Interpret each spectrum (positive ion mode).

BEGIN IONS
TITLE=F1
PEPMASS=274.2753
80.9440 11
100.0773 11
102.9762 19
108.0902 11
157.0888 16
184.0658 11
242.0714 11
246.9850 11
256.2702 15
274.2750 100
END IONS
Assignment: Best ion formula, uncertain: C16H36NO2+. tR 5.6 min.

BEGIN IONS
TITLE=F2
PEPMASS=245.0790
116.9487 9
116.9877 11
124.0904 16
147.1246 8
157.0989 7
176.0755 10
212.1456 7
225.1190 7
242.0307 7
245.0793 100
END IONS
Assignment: Best ion formula, uncertain: C12H14NaO4+. A better scan would help confirm this. tR 5.8 min.

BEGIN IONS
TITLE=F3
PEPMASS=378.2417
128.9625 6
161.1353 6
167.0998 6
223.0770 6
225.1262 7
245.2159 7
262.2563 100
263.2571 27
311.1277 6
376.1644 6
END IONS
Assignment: Ion formula C18H37NO5P+; adduct and structure open. Much of the strong signal is not assigned to this ion. tR 5.9 min.

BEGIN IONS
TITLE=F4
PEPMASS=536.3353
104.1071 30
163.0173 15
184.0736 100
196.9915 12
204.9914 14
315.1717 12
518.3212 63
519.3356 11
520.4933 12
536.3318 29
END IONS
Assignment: Tentatively the lipid PC 18:1 (C26H50NO8P, [M+H]+). Confidence 0.56. tR 5.7 min.
Assigned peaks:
  536.3318 precursor
  315.1717 C16H28O4P+
  204.9914 C6H6O6P+
  184.0736 C5H15NO4P+
  104.1071 C5H14NO+

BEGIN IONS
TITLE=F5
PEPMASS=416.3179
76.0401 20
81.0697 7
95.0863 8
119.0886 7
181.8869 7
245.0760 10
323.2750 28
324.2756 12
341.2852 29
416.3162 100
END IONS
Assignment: Ion formula C26H42NO3+; adduct and structure open. tR 5.5 min.

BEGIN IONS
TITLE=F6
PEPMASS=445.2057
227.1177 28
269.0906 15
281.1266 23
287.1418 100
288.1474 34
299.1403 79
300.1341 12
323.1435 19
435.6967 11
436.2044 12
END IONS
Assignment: No confident match or formula. tR 5.2 min.

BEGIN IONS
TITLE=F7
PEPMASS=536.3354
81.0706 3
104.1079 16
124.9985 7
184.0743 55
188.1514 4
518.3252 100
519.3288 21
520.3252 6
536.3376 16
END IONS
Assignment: C26H51NO8P+; most likely C26H50NO8P as [M+H]+. No structure assigned. Confidence 0.79. tR 5.6 min.
Assigned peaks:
  536.3376 precursor
  518.3252 C26H49NO7P+ (loss of H2O)
  184.0743 C5H15NO4P+
  104.1079 C5H14NO+

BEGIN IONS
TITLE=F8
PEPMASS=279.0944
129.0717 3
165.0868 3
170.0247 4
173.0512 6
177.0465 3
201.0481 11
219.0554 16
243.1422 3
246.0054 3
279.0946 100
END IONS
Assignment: Best ion formula, uncertain: C18H16OP+. tR 5.1 min.

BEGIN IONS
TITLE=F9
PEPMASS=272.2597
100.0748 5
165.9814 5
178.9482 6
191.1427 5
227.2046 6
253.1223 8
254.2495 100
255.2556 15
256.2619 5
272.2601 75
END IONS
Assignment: Ion formula C16H34NO2+; adduct and structure open. A better scan would help confirm this. Confidence 0.97. tR 5.6 min.
Assigned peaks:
  272.2601 precursor
  254.2495 C16H32NO+ (loss of H2O)

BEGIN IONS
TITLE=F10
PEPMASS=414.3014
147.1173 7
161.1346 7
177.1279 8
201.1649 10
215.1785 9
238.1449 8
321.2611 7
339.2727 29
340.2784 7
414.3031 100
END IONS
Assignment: Ion formula C26H40NO3+; adduct and structure open. A better scan would help confirm this. tR 5.6 min.

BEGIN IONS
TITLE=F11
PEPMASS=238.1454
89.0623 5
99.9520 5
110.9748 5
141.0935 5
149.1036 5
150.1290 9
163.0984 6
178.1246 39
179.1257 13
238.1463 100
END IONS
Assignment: Ion formula C13H20NO3+; adduct and structure open. A better scan would help confirm this. tR 5.0 min.

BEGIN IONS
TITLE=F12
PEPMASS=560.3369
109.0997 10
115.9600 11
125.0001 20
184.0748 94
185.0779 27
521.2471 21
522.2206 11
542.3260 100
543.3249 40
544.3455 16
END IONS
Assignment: Best ion formula, uncertain: C28H51NO8P+. Confidence 0.80. tR 5.9 min.
Assigned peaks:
  542.3260 C28H49NO7P+ (loss of H2O)
  184.0748 C5H15NO4P+
  125.0001 C2H6O4P+

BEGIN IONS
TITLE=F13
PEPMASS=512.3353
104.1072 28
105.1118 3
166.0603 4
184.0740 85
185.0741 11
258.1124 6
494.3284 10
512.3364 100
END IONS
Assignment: Tentatively the lipid LPC 16:0;O (C24H50NO8P, [M+H]+). Confidence 0.94. tR 5.2 min.
Assigned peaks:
  512.3364 precursor
  494.3284 C24H49NO7P+ (loss of H2O)
  184.0740 C5H15NO4P+
  104.1072 C5H14NO+

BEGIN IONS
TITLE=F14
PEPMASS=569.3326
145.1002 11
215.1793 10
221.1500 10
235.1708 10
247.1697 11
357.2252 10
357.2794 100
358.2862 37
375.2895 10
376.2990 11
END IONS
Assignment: C30H49O10+; most likely C30H48O10 as [M+H]+. No structure assigned. Confidence 0.77. tR 5.5 min.
Structure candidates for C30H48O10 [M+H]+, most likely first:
  6% deoxycholoyl-24-O-(beta-glucuronate), CC(CCC(=O)OC1OC(C(=O)O)C(O)C(O)C1O)C1CCC2C3CCC4CC(O)CCC4(C)C3CC(O)C12C
  5% hyodeoxycholate 6-O-(beta-glucuronate), CC(CCC(=O)O)C1CCC2C3CC(OC4OC(C(=O)O)C(O)C(O)C4O)C4CC(O)CCC4(C)C3CCC12C
  89% something else
Assigned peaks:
  376.2990 C24H40O3+•
  375.2895 C24H39O3+
  358.2862 C24H38O2+•
  357.2794 C24H37O2+
  247.1697 C16H23O2+
  235.1708 C15H23O2+
  215.1793 C16H23+

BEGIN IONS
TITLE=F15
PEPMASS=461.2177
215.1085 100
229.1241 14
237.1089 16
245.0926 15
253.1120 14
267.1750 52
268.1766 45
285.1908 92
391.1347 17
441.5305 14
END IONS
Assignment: Ion formula C25H33O8+; adduct and structure open. A better scan would help confirm this. tR 5.3 min.

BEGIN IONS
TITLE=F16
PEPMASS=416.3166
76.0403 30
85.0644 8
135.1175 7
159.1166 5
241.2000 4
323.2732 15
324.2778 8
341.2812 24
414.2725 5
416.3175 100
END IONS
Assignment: Ion formula C26H42NO3+; adduct and structure open. tR 5.4 min.

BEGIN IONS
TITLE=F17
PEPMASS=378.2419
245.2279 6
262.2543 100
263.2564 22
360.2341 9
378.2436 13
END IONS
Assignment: Ion formula C18H37NO5P+; adduct and structure open. Much of the strong signal is not assigned to this ion. tR 5.9 min.

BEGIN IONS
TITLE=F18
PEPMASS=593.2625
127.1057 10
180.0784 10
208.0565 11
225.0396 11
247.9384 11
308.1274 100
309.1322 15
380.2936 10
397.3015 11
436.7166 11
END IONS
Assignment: Best ion formula, uncertain: C34H38N2NaO6+. A better scan would help confirm this. Confidence 0.78. tR 5.9 min.
Assigned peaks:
  225.0396 C10H9O6+
  180.0784 C11H11NNa+

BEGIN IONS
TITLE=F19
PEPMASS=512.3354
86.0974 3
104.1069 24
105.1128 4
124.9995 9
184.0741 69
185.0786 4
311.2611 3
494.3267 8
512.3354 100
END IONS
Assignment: Tentatively the lipid LPC 16:0;O (C24H50NO8P, [M+H]+). Confidence 0.96. tR 5.2 min.
Assigned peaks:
  512.3354 precursor
  494.3267 C24H49NO7P+ (loss of H2O)
  311.2611 C19H35O3+
  184.0741 C5H15NO4P+
  124.9995 C2H6O4P+
  104.1069 C5H14NO+

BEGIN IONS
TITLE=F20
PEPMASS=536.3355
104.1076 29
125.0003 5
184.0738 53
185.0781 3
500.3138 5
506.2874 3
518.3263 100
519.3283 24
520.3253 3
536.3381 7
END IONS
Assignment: C26H51NO8P+; most likely C26H50NO8P as [M+H]+. No structure assigned. Confidence 0.81. tR 5.5 min.
Assigned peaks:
  536.3381 precursor
  518.3263 C26H49NO7P+ (loss of H2O)
  500.3138 C26H47NO6P+ (loss of 2 H2O)
  184.0738 C5H15NO4P+
  125.0003 C2H6O4P+
  104.1076 C5H14NO+

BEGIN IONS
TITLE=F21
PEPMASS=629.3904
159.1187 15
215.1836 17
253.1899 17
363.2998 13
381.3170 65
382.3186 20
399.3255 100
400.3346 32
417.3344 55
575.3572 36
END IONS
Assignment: Best ion formula, uncertain: C33H57O11+. tR 5.0 min.

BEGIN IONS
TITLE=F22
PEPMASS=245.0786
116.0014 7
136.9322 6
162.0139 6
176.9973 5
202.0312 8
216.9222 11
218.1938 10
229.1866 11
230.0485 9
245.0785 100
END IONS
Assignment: Best ion formula, uncertain: C12H14NaO4+. A better scan would help confirm this. tR 5.8 min.

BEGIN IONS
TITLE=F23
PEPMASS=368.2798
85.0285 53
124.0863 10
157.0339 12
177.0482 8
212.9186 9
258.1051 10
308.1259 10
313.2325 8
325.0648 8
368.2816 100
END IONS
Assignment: Best ion formula, uncertain: C21H38NO4+. tR 5.9 min.

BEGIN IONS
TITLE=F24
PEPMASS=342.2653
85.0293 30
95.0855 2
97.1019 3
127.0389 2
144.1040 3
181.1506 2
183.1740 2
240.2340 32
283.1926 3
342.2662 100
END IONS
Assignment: Best ion formula, uncertain: C19H36NO4+. Likely class: Fatty Acyls. Confidence 0.90. tR 5.4 min.
Assigned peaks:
  342.2662 precursor
  283.1926 C16H27O4+ (loss of C3H9N)
  240.2340 C15H30NO+
  183.1740 C12H23O+
  127.0389 C6H7O3+
  97.1019 C7H13+
  95.0855 C7H11+
  85.0293 C4H5O2+

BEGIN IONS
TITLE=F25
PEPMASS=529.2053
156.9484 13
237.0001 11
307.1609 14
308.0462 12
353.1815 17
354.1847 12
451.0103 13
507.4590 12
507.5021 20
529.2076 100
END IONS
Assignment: Ion formula C26H34NaO10+; adduct and structure open. A better scan would help confirm this. tR 5.3 min.

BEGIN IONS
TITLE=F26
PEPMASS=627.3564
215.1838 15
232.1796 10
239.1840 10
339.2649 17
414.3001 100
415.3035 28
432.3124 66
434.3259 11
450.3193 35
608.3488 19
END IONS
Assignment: Best ion formula, uncertain: C32H52NO11+. What was isolated is the M+1 isotope of that ion. Confidence 0.67. tR 4.9 min.

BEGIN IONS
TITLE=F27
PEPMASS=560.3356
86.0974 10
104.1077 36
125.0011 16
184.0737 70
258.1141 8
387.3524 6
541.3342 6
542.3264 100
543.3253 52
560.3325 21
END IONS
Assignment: Probably LPC 20:4;O, C28H50NO8P, as [M+H]+. Confidence 0.77. tR 5.8 min.
Assigned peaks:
  560.3325 precursor
  542.3264 C28H49NO7P+ (loss of H2O)
  258.1141 C15H16NO3+
  184.0737 C5H15NO4P+
  125.0011 C2H6O4P+
  104.1077 C5H14NO+
  86.0974 C5H12N+

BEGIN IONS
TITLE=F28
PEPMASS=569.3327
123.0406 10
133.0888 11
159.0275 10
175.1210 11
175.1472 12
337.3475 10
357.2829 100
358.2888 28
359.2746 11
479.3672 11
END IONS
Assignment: Best ion formula, uncertain: C30H49O10+. A better scan would help confirm this. tR 5.5 min.

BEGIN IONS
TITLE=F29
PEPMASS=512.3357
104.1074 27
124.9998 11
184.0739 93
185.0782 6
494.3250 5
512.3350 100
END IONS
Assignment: Tentatively the lipid LPC 16:0;O (C24H50NO8P, [M+H]+). Confidence 0.96. tR 5.2 min.
Assigned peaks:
  512.3350 precursor
  494.3250 C24H49NO7P+ (loss of H2O)
  184.0739 C5H15NO4P+
  124.9998 C2H6O4P+
  104.1074 C5H14NO+

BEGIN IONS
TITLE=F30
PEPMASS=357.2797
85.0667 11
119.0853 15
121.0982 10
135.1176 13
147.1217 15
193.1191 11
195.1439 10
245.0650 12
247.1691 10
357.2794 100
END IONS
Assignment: Best ion formula, uncertain: C24H37O2+. tR 5.5 min.

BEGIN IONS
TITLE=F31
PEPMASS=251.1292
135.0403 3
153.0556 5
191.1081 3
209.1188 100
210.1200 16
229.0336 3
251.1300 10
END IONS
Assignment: C14H19O4+; most likely C14H18O4 as [M+H]+. No structure assigned. A better scan would help confirm this. Confidence 0.90. tR 5.7 min.
Assigned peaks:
  251.1300 precursor
  209.1188 C12H17O3+ (loss of C2H2O)
  153.0556 C8H9O3+ (loss of C6H10O)

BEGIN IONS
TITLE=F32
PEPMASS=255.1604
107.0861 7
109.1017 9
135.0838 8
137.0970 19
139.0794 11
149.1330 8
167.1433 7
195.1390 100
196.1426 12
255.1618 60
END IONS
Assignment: C14H23O4+; most likely C14H22O4 as [M+H]+. No structure assigned. Confidence 0.85. tR 5.0 min.
Assigned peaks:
  255.1618 precursor
  195.1390 C12H19O2+ (loss of C2H4O2)
  167.1433 C11H19O+ (loss of C3H4O3)
  149.1330 C11H17+
  137.0970 C9H13O+
  109.1017 C8H13+
  107.0861 C8H11+

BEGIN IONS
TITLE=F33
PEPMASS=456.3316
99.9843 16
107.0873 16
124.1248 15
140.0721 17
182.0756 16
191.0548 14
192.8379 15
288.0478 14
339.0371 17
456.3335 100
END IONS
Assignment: Best ion formula, uncertain: C25H46NO6+. A better scan would help confirm this. Much of the strong signal is not assigned to this ion. tR 5.7 min.

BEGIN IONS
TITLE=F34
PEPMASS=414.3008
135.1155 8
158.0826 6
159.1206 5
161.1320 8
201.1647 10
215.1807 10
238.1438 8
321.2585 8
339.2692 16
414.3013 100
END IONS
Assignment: Ion formula C26H40NO3+; adduct and structure open. Possibly formed in the source. tR 5.6 min.

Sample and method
Species: Homo sapiens
Instrument: maXis 4G
Preparation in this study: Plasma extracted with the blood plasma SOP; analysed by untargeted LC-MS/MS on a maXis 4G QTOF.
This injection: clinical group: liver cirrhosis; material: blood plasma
Title: Nobel twin study blood plasma
